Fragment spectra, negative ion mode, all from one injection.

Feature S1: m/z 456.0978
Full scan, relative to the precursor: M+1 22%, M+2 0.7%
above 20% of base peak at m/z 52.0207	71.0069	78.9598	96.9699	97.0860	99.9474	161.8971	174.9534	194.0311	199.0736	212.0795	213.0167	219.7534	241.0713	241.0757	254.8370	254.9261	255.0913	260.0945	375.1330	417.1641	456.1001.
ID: Best ion formula, uncertain: C17H20N4O9P-. The selected precursor is its M+1 isotope peak. It comes off at 6.2 min. Collision energy 15.

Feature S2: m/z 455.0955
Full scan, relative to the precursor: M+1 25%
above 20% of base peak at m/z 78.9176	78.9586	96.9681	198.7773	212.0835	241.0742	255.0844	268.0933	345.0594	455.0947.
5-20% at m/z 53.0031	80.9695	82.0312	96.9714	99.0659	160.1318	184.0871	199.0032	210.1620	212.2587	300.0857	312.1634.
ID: Tentatively flavin mononucleotide, Cc1cc2nc3c(O)nc(=O)nc-3n(CC(O)C(O)C(O)COP(=O)(O)O)c2cc1C (C17H21N4O9P, [M-H]-). It comes off at 6.3 min. Collision energy 15.

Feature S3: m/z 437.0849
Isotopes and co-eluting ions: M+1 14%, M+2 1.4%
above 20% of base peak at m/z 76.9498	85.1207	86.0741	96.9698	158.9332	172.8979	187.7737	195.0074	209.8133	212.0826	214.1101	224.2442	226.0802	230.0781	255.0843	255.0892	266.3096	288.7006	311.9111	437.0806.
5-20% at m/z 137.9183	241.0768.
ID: [M-H]- of C17H19N4O8P, probably Cc1cc2nc3c(O)nc(=O)nc-3n(CC(O)C(O)C3COP(=O)(O)O3)c2cc1C. It comes off at 6.3 min. Collision energy 15.

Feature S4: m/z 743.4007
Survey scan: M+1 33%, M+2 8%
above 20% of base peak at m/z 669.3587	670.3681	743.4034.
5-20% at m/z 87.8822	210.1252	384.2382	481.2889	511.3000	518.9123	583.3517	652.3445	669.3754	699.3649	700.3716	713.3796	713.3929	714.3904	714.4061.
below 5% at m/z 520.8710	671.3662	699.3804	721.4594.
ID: Losses from the precursor: CH2O to 713.3929, C3H9NO2 to 652.3445. It comes off at 6.6 min. Collision energy 15.

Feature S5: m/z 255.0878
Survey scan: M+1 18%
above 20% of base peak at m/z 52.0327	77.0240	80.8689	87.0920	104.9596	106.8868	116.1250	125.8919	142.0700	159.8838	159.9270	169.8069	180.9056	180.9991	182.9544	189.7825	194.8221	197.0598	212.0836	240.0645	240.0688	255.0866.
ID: Losses from the precursor: HNCO to 212.0836. It comes off at 6.8 min. Collision energy 15.

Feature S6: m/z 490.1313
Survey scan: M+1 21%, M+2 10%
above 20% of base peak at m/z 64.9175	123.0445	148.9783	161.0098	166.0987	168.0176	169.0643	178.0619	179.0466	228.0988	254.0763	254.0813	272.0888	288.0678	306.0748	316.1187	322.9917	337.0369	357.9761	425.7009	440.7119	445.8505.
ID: Not annotated. It comes off at 6.8 min. Collision energy 15.

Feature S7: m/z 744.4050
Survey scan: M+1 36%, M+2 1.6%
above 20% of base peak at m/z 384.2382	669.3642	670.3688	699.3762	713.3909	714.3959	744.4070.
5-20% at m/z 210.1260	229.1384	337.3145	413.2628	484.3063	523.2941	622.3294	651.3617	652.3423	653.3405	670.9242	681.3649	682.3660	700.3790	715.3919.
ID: Losses from the precursor: CH2O to 714.3959. Ranked ion formulas (unconfirmed): C40H56F2N3O8- (score 0.50, explains 100%). It comes off at 6.8 min. Collision energy 15.

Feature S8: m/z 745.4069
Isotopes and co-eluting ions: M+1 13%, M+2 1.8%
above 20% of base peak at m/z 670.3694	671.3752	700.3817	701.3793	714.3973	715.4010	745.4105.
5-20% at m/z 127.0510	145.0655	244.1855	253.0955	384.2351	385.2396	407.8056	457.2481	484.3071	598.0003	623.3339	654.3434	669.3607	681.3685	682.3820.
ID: Losses from the precursor: C3H9NO2 to 654.3434. It comes off at 6.8 min. Collision energy 15.

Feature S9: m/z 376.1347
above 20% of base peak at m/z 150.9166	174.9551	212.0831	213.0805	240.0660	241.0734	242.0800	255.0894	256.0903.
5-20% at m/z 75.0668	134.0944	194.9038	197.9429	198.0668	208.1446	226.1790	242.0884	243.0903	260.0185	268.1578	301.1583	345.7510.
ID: Tentatively Riboflavin, Cc1cc2nc3c(=O)[nH]c(=O)nc-3n(CC(O)C(O)C(O)CO)c2cc1C or a related isomer (C17H20N4O6, [M-H]-). The selected precursor is its M+1 isotope peak. Estimated probability 0.68. It comes off at 6.9 min. Collision energy 15.

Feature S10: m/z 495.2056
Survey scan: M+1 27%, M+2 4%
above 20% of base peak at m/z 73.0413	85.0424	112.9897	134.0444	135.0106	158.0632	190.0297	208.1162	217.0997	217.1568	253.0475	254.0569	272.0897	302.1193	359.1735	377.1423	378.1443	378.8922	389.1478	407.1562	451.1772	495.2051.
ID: No annotation. It comes off at 7.2 min. Collision energy 15.

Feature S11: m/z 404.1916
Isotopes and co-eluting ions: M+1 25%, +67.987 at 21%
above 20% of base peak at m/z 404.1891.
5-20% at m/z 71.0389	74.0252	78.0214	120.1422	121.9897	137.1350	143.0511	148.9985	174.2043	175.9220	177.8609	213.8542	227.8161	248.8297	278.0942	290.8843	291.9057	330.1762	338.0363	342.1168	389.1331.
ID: Unknown. It comes off at 7.2 min. Collision energy 15.

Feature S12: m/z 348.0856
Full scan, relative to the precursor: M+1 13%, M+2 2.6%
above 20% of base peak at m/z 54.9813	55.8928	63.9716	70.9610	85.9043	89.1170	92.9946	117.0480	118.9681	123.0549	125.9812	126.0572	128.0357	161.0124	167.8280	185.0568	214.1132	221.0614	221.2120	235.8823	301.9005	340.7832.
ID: Unassigned. It comes off at 7.4 min. Collision energy 15.

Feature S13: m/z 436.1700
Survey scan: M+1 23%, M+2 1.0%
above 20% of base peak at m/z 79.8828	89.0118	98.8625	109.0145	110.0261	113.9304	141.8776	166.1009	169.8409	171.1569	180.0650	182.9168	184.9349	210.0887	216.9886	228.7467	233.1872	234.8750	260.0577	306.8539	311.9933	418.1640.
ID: Ranked ion formulas (unconfirmed): C20H26N3O8- (score 0.18, explains 50%). It comes off at 7.4 min. Collision energy 15.

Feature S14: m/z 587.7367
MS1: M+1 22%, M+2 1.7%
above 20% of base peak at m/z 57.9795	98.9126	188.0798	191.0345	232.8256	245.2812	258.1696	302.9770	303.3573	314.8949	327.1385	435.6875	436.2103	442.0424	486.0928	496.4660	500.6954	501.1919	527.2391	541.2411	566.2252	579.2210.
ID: Reads as multiply charged ion. Another ion of the same compound would help confirm this. Estimated probability 0.90. It comes off at 7.6 min. Collision energy 15.

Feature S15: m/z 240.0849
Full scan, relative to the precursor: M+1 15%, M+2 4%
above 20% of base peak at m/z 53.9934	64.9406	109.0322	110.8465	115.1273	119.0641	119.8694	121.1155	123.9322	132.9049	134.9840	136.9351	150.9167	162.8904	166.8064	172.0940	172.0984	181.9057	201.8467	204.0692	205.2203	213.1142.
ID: Best ion formula, uncertain: C9H15NNaO5-. Another ion of the same compound would help confirm this. Some main peaks are unassigned, so the spectrum may be mixed. It comes off at 7.7 min. Collision energy 15.

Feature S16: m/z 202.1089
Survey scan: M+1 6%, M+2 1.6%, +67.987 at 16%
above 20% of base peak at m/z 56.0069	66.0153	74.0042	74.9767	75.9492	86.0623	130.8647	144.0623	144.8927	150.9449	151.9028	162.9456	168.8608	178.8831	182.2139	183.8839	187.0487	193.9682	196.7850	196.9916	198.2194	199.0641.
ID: Unassigned. It comes off at 7.7 min. Collision energy 15.

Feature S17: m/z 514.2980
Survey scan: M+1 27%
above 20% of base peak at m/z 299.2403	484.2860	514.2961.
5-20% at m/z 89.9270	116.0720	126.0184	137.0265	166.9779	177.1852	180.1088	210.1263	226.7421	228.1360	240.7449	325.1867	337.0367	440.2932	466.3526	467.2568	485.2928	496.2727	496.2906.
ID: Not annotated. It comes off at 7.8 min. Collision energy 15.

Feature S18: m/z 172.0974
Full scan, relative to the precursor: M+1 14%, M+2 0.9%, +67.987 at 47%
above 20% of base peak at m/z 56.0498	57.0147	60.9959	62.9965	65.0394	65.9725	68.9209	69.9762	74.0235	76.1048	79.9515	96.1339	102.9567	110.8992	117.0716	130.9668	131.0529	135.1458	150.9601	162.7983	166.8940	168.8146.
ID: Best ion formula, uncertain: C8H14NO3-. Some main peaks are unassigned, so the spectrum may be mixed. It comes off at 7.9 min. Collision energy 15.

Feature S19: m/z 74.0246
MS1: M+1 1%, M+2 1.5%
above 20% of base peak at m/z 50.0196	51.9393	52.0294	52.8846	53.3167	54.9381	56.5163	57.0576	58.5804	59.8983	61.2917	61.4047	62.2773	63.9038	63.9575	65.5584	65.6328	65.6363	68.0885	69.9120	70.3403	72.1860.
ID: Ion formula C2H4NO2-; adduct and structure open. Some main peaks are unassigned, so the spectrum may be mixed. It comes off at 7.9 min. Collision energy 15.

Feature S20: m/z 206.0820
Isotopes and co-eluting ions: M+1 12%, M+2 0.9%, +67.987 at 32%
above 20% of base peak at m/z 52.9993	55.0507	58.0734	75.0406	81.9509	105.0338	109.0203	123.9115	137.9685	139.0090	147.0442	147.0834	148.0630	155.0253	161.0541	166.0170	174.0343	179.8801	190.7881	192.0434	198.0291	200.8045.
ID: Best ion formula, uncertain: C11H12NO3-. Some main peaks are unassigned, so the spectrum may be mixed. It comes off at 8.0 min. Collision energy 15.

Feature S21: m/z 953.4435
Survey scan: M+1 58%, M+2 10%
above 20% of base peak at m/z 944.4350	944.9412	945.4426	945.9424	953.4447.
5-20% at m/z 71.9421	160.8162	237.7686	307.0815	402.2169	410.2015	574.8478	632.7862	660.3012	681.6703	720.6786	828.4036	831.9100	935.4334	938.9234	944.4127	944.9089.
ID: Reads as multiply charged ion. Another ion of the same compound would help confirm this. Estimated probability 0.90. It comes off at 8.1 min. Collision energy 15.

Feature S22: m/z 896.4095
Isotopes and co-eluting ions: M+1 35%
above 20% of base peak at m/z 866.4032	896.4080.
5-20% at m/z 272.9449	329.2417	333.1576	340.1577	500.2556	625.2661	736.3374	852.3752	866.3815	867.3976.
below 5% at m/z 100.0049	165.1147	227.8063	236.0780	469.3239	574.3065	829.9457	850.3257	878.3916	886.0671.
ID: Losses from the precursor: CH2O to 866.4032. It comes off at 8.1 min. Collision energy 15.

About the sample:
MS platform: Waters SYNAPT G2-S
